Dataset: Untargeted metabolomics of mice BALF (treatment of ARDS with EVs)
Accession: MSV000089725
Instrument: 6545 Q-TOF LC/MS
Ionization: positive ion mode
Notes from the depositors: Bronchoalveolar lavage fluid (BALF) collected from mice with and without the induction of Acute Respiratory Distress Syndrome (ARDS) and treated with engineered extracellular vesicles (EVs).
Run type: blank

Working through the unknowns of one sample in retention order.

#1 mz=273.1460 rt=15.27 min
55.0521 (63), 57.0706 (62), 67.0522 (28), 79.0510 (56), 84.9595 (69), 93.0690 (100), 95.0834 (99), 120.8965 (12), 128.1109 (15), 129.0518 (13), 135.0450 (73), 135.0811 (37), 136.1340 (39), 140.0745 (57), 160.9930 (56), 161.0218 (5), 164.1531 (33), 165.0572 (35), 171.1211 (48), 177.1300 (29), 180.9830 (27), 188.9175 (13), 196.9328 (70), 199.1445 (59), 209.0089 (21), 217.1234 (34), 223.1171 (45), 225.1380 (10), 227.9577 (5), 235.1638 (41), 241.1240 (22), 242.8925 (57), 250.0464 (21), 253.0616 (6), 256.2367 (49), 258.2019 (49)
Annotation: Precursor loses C2H2O3 to 199.1445.

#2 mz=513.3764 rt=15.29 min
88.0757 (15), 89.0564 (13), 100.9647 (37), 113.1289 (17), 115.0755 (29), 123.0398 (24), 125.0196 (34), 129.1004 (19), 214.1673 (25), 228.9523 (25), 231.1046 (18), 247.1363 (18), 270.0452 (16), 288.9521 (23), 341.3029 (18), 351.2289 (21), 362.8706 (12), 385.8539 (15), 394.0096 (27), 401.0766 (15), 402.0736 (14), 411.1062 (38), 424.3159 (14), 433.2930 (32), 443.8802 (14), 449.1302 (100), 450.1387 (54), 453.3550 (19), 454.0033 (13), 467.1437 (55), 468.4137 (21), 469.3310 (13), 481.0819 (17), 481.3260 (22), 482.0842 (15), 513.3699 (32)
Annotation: Precursor loses C2H4O2 to 453.3550.

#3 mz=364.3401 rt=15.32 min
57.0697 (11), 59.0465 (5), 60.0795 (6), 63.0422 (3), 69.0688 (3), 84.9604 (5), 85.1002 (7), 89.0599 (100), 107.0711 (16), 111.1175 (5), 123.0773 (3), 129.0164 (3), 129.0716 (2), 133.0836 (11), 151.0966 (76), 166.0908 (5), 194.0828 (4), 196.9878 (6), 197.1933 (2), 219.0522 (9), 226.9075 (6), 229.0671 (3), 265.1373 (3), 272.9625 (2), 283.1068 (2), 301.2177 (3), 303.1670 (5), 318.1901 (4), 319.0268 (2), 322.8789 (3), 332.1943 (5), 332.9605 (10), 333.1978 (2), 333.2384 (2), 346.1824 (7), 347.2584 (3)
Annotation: Unknown.

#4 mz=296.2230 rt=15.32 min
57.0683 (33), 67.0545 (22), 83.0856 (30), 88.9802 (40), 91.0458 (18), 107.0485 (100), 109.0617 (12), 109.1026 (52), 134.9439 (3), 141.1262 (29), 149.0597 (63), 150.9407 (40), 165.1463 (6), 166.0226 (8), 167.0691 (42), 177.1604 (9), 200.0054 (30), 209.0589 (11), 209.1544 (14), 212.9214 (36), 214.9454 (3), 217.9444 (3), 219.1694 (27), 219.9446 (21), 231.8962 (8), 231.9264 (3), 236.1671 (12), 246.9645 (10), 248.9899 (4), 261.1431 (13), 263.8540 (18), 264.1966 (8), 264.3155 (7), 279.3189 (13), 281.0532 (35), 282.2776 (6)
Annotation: Composition C17H30NO3+; not identified further.

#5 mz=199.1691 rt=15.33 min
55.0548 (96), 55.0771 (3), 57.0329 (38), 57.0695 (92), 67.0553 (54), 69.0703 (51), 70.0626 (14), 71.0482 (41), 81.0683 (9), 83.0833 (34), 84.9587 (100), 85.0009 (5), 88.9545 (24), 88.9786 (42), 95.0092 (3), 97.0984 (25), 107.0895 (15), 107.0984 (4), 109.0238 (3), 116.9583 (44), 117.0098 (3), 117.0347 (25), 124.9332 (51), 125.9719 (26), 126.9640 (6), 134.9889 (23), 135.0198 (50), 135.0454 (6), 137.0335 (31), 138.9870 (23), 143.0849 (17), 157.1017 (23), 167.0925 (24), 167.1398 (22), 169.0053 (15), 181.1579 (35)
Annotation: Best ion formula, uncertain: C12H23O2+. Some main peaks are unassigned, so the spectrum may be mixed.

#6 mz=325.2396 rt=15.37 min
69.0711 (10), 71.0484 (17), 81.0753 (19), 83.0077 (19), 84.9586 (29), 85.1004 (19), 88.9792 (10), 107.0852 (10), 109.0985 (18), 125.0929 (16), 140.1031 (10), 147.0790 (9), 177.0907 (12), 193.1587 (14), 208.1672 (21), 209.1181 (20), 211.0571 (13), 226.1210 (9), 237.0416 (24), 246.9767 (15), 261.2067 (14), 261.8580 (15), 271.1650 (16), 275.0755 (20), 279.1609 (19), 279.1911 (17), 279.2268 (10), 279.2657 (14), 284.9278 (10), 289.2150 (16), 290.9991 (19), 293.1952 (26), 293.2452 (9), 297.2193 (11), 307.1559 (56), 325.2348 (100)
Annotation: Not annotated.

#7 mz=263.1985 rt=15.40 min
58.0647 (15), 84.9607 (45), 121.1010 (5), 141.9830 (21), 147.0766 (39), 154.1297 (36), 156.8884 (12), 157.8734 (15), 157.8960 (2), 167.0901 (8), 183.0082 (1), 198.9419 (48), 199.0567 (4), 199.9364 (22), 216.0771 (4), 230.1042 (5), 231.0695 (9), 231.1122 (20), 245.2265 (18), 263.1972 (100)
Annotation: Best ion formula, uncertain: C15H28NaO2+. Another ion of the same compound would help confirm this. Some main peaks are unassigned, so the spectrum may be mixed.

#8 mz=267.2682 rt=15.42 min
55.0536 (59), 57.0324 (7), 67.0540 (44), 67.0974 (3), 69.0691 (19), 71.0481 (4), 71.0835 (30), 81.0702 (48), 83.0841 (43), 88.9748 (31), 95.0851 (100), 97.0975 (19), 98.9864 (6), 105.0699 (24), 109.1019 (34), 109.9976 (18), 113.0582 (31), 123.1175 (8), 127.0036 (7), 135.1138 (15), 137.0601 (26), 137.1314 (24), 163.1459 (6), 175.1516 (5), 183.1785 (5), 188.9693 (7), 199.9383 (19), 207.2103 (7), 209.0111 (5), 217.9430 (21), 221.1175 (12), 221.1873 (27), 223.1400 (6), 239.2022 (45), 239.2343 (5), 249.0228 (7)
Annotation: Composition C18H35O+; not identified further.
